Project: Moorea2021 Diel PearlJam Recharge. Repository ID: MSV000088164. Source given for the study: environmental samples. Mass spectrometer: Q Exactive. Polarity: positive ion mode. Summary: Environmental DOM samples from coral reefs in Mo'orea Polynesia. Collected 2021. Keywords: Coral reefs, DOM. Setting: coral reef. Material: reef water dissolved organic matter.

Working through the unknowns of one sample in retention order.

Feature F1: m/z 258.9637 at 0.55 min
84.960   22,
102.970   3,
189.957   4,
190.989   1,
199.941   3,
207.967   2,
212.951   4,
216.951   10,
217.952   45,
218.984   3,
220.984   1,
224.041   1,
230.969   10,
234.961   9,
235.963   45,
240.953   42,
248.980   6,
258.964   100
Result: Likely inorganic or metal-containing ion. Estimated probability 0.80.

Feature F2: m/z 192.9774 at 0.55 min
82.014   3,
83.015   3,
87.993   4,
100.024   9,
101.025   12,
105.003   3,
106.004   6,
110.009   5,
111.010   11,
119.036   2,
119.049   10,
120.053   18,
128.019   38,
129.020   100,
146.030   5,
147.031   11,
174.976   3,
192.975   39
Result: Likely calcium adduct ion: CaC3H4N3O3Na+. This scan alone may not settle the call. Estimated probability 0.74.

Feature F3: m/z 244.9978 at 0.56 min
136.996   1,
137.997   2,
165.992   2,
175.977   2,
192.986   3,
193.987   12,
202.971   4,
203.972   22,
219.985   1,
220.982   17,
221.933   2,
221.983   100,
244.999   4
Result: Likely inorganic or metal-containing ion. Estimated probability 0.80.

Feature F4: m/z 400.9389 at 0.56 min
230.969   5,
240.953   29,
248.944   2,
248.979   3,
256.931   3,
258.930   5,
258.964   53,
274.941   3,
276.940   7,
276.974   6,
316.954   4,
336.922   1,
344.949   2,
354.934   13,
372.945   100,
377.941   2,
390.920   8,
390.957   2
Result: Likely inorganic or metal-containing ion. Estimated probability 0.80.

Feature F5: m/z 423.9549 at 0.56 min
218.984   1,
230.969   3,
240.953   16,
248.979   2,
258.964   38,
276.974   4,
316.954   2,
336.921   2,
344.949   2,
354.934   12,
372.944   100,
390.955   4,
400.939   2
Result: Likely inorganic or metal-containing ion. Estimated probability 0.80.

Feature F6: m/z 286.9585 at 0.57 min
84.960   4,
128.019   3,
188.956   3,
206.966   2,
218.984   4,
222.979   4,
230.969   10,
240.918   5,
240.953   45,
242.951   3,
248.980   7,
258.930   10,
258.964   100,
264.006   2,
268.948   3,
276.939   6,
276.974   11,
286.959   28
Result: Likely inorganic or metal-containing ion. Estimated probability 0.80.

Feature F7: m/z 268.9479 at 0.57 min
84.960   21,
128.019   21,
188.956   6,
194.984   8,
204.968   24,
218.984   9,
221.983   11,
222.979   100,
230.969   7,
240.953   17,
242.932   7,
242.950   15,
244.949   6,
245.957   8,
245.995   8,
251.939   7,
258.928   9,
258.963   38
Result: Likely inorganic or metal-containing ion. Estimated probability 0.80.

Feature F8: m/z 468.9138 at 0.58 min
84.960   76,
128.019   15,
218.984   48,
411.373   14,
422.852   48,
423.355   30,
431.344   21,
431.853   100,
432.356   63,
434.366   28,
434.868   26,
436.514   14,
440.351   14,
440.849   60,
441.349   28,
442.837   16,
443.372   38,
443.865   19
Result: Likely inorganic or metal-containing ion. This scan alone may not settle the call. Estimated probability 0.78.

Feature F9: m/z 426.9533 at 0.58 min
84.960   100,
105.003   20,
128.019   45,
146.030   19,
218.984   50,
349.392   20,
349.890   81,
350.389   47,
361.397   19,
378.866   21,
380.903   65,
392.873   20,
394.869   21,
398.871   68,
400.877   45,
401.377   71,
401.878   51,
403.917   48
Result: Likely inorganic or metal-containing ion. Estimated probability 0.80.

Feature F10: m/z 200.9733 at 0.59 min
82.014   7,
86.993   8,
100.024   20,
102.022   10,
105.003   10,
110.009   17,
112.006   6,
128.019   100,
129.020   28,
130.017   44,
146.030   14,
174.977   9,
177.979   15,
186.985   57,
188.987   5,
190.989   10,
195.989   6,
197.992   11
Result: Likely calcium adduct ion: CaC8H3NO3+. This scan alone may not settle the call. Estimated probability 0.91.

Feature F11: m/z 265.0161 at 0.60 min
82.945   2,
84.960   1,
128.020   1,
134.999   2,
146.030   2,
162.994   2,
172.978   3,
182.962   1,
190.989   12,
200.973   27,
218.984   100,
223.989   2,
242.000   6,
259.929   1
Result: Likely metal adduct ion. Estimated probability 0.66.

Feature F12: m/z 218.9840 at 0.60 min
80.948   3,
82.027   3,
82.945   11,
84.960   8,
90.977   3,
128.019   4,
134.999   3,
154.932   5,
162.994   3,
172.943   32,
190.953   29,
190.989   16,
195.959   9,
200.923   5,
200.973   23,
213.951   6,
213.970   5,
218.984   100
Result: Likely inorganic or metal-containing ion. Estimated probability 0.80.

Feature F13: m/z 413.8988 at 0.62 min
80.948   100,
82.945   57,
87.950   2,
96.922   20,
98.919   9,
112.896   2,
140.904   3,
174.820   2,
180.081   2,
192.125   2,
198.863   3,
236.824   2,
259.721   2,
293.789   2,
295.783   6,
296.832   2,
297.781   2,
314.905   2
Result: Likely inorganic or metal-containing ion. Estimated probability 0.80.

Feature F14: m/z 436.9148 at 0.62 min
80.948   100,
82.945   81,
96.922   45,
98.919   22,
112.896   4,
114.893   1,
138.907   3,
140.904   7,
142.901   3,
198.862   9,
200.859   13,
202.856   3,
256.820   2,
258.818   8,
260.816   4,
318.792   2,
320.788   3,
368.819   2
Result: Likely inorganic or metal-containing ion. Estimated probability 0.80.

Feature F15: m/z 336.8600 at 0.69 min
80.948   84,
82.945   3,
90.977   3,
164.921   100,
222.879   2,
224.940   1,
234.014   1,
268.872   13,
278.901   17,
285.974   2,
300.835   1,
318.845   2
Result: Likely inorganic or metal-containing ion. Estimated probability 0.80.

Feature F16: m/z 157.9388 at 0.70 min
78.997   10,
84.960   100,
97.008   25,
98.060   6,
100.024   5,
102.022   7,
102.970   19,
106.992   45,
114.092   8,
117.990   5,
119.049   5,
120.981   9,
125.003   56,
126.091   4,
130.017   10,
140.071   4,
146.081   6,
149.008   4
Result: Likely inorganic or metal-containing ion. This scan alone may not settle the call. Estimated probability 0.78.

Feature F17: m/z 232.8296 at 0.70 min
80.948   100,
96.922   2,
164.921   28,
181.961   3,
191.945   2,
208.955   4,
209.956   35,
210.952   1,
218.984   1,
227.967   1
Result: Likely inorganic or metal-containing ion. Estimated probability 0.80.

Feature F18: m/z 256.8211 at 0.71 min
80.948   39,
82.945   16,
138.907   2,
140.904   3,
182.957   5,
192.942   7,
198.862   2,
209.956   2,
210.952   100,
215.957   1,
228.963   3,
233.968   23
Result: Likely inorganic or metal-containing ion. Estimated probability 0.80.

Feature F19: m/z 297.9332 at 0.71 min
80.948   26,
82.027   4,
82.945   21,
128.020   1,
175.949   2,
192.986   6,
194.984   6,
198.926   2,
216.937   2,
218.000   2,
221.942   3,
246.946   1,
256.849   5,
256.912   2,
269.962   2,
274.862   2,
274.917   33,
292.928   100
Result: Likely inorganic or metal-containing ion. Estimated probability 0.80.

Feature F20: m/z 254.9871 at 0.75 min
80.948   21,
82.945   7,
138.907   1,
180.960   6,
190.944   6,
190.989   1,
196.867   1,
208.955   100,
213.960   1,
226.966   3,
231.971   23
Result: Likely inorganic or metal-containing ion. Estimated probability 0.80.

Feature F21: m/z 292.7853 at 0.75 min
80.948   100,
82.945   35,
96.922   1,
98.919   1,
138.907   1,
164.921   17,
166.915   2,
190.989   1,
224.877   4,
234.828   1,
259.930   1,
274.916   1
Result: Likely inorganic or metal-containing ion. Estimated probability 0.80.

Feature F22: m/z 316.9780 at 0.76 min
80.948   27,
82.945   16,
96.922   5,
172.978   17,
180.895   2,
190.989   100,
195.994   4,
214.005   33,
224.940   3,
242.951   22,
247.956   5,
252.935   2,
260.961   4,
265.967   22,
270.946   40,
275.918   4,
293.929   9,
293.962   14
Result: Likely inorganic or metal-containing ion. Estimated probability 0.80.

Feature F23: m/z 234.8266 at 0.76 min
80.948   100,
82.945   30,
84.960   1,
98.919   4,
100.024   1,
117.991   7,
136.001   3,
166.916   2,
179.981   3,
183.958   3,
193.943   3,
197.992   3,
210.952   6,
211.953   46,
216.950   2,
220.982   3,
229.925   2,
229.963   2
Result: Likely inorganic or metal-containing ion. Estimated probability 0.80.

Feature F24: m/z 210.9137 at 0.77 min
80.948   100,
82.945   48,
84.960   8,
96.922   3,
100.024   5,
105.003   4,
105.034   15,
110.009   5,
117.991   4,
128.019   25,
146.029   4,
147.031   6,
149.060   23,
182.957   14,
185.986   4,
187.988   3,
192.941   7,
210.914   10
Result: Likely inorganic or metal-containing ion. Estimated probability 0.80.

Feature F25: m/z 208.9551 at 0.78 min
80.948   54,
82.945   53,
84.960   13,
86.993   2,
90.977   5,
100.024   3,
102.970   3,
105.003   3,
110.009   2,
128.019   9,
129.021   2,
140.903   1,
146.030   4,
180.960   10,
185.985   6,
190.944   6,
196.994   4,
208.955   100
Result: Likely inorganic or metal-containing ion. Estimated probability 0.80.
